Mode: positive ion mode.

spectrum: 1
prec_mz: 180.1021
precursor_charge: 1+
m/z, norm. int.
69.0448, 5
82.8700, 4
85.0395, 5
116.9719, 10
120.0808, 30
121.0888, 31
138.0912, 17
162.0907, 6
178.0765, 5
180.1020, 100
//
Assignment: Mass differences fit H2O to 162.0907, C2H2O to 138.0912, C2H4O2 to 120.0808. C10H14NO2+; most likely C10H13NO2 as [M+H]+. No structure assigned. Class: Pyridines and derivatives. Confidence 0.77. Eluted at 6.7 min.

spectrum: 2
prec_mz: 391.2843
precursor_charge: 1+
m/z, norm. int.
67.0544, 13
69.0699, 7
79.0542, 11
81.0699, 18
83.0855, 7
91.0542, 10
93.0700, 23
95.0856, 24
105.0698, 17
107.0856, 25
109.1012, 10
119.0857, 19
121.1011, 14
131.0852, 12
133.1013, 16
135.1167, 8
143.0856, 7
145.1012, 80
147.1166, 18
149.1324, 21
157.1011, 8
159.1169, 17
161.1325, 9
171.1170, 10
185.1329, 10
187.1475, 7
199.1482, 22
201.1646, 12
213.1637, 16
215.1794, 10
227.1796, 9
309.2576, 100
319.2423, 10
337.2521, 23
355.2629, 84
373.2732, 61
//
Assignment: Mass differences fit H2O to 373.2732, 2 H2O to 355.2629, 3 H2O to 337.2521. C24H39O4+; most likely C24H38O4 as [M+H]+. No structure assigned. Confidence 0.93. Eluted at 6.4 min.
Chance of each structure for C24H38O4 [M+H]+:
0.30 Apocholic acid, CC(CCC(=O)O)C1CCC2=C3CCC4CC(O)CCC4(C)C3CC(O)C21C
0.08 CC(CCC(=O)O)C1CCC2C3CCC4CCCCC4(C)C3C(=O)C(O)C12C
0.06 3beta-Hydroxy-11-oxo-5beta-cholan-24-oic Acid, CC(CCC(=O)O)C1CCC2C3CCC4CC(O)CCC4(C)C3C(=O)CC12C
0.04 3a,7k-chenodeoxy-cholic-acid, CC(CCC(=O)O)C1CCC2C3C(=O)CC4CC(O)CCC4(C)C3CCC12C
0.52 not listed

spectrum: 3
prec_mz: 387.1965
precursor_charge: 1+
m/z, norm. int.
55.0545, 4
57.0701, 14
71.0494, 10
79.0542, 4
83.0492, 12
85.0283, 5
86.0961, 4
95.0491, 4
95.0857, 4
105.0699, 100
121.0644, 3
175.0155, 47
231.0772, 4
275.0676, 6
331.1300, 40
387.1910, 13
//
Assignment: Fragments with one fitting formula: 105.0699 C8H9+, 85.0283 C4H5O2+, 83.0492 C5H7O+, 71.0494 C4H7O+, 57.0701 C4H9+. No formula scored well. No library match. Eluted at 6.5 min.

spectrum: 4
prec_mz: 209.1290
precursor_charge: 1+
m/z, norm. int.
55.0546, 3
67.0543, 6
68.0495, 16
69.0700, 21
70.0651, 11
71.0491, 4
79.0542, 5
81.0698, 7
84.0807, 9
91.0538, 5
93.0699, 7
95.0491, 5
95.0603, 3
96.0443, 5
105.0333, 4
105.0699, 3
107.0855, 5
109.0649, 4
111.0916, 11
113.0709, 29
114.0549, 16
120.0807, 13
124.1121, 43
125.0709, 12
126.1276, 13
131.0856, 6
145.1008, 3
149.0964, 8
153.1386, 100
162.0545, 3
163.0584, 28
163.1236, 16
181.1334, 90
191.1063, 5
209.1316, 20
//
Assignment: Mass differences fit CO to 181.1334, CH2O2 to 163.1236. Tentative composition C11H17N2O2+. The call may need more than this one scan. Confidence 0.67. Eluted at 3.7 min.

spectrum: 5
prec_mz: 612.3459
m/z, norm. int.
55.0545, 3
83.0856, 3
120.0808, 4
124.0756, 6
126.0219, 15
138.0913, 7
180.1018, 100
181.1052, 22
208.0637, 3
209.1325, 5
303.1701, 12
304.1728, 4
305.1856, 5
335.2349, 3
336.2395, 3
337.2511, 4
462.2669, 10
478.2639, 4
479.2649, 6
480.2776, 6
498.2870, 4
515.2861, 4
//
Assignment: Fragments with one fitting formula: 138.0913 C8H12NO+, 124.0756 C7H10NO+. No formula scored well. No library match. Eluted at 5.3 min.

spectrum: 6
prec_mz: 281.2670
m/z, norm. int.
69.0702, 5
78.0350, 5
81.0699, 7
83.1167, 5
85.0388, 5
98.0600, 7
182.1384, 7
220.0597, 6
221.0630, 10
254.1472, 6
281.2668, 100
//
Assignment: Tentative composition C18H34NO+. What was isolated is the M+1 isotope of that ion. Eluted at 7.9 min.

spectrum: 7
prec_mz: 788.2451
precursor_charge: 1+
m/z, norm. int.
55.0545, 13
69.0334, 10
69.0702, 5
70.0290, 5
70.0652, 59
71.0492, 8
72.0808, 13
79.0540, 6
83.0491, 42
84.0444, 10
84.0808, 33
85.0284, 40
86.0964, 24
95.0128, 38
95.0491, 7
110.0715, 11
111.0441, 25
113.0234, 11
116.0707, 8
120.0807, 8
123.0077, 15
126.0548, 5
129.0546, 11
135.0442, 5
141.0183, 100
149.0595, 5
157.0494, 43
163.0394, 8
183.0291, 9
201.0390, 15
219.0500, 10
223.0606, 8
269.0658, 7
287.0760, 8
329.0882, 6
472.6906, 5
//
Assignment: Fragments with one fitting formula: 141.0183 C6H5O4+, 111.0441 C6H7O2+, 95.0128 C5H3O2+, 86.0964 C5H12N+, 85.0284 C4H5O2+, 84.0808 C5H10N+, 83.0491 C5H7O+, 70.0652 C4H8N+. No formula scored well. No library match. Eluted at 4.0 min.

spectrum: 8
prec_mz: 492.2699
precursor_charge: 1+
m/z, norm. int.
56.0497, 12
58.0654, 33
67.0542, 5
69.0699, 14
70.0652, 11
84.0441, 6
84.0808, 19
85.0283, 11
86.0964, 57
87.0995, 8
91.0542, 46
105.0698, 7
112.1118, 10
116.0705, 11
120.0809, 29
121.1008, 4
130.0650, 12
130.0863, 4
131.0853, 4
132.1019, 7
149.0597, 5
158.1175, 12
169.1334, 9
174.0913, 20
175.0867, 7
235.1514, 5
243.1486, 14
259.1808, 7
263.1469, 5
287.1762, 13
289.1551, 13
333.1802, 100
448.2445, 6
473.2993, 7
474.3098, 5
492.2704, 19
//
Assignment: Tentative composition C25H38N3O7+. Class: Carboxylic acids and derivatives. Confidence 0.69. Eluted at 5.7 min.

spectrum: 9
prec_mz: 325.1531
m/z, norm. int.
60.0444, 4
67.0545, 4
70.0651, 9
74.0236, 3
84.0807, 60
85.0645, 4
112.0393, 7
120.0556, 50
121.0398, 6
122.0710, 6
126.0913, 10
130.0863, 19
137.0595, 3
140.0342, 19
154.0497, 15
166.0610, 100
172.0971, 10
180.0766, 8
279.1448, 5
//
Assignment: Fragments with one fitting formula: 172.0971 C8H14NO3+, 154.0497 C7H8NO3+, 140.0342 C6H6NO3+, 130.0863 C6H12NO2+, 126.0913 C7H12NO+, 120.0556 C6H6N3+, 84.0807 C5H10N+, 70.0651 C4H8N+. Formula candidates: C11H25N4O5S+, score 0.22. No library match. Eluted at 3.0 min.

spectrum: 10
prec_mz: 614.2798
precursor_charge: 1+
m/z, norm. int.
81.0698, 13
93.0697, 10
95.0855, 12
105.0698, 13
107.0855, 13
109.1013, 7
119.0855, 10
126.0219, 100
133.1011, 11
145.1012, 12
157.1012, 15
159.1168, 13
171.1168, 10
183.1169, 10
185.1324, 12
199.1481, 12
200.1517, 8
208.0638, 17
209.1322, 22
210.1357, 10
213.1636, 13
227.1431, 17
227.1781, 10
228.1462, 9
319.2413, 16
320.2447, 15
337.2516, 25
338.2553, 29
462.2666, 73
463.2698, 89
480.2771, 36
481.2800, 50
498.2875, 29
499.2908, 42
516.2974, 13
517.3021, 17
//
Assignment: Fragments with one fitting formula: 159.1168 C12H15+, 157.1012 C12H13+, 145.1012 C11H13+, 133.1011 C10H13+, 107.0855 C8H11+, 105.0698 C8H9+, 95.0855 C7H11+, 81.0698 C6H9+. No formula scored well. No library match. Eluted at 6.3 min.

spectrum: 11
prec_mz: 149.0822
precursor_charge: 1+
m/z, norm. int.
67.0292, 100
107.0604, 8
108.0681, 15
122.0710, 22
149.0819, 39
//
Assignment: Mass differences fit HCN to 122.0710. C7H9N4+; most likely C7H8N4 as [M+H]+. No structure assigned. Confidence 0.88. Eluted at 9.8 min.
Chance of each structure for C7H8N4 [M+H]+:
0.15 (2,6-dimethylpyrimidin-4-yl)cyanamide, Cc1cc(NC#N)nc(C)n1
0.10 5,7-dimethyl-[1,2,4]triazolo[1,5-a]pyrimidine, Cc1cc(C)n2ncnc2n1
0.05 5,7-dimethyl-[1,2,4]triazolo[4,3-c]pyrimidine, Cc1cc2nncn2c(C)n1
0.03 5,7-Dimethyl-[1,2,4]triazolo[4,3-a]pyrimidine, Cc1cc(C)n2cnnc2n1
0.67 not listed

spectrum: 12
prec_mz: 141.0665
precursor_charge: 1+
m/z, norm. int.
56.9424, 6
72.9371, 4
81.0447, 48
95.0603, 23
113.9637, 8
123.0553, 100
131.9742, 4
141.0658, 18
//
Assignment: Mass differences fit H2O to 123.0553, CH2O2 to 95.0603, C2H4O2 to 81.0447. Tentatively imidazole propionate, O=C(O)CCc1c[nH]cn1 (C6H8N2O2, [M+H]+). Class: Azoles. Confidence 0.53. Eluted at 1.1 min.
Chance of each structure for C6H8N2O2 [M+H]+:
0.53 imidazole propionate, O=C(O)CCc1c[nH]cn1
0.05 2-(1,2-dihydropyrazin-2-yl)acetic acid, O=C(O)CC1C=NC=CN1
0.42 not listed

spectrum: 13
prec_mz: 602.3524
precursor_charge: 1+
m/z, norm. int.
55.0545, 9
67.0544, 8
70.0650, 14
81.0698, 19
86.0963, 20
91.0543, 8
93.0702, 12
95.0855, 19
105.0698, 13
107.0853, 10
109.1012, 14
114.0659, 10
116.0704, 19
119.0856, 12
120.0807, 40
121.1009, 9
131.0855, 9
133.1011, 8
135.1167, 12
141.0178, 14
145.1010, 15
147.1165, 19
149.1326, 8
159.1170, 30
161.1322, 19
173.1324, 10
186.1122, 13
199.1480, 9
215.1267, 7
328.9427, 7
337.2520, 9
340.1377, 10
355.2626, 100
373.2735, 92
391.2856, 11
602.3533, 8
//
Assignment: The ion is C30H52NO11+. Class: Steroids and steroid derivatives. Confidence 1.00. Eluted at 5.2 min.

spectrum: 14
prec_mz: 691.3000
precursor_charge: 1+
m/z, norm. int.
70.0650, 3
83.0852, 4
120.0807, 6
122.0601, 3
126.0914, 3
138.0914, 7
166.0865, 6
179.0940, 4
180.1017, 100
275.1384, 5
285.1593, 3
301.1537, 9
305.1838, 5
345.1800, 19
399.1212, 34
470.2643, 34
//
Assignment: Fragments with one fitting formula: 166.0865 C9H12NO2+, 138.0914 C8H12NO+, 120.0807 C8H10N+. No formula scored well. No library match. Eluted at 5.1 min.

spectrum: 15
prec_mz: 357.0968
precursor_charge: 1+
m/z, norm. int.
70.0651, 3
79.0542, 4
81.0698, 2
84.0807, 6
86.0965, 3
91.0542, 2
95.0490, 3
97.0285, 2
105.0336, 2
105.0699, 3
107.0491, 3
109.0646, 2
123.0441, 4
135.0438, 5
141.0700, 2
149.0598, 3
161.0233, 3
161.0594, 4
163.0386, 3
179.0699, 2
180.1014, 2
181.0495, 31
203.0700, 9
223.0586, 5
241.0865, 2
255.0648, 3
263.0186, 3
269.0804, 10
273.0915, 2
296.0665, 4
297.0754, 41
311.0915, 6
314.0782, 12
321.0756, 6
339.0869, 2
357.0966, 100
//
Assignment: Mass differences fit 2 H2O to 321.0756, CH2O2 to 311.0915, C2H4O2 to 297.0754. Fragments with one fitting formula: 123.0441 C7H7O2+, 107.0491 C7H7O+, 105.0699 C8H9+, 95.0490 C6H7O+, 86.0965 C5H12N+, 84.0807 C5H10N+, 79.0542 C6H7+, 70.0651 C4H8N+. No formula scored well. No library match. Eluted at 4.3 min.

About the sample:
Organism or sample type: Mus musculus
Mass spectrometer: Q Exactive
Run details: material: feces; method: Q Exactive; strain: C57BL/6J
Data set: Hyperglycemic Gut Antibiotic Resilience
Tags: amoxicillin, streptozotocin, mice, hyperglycemia
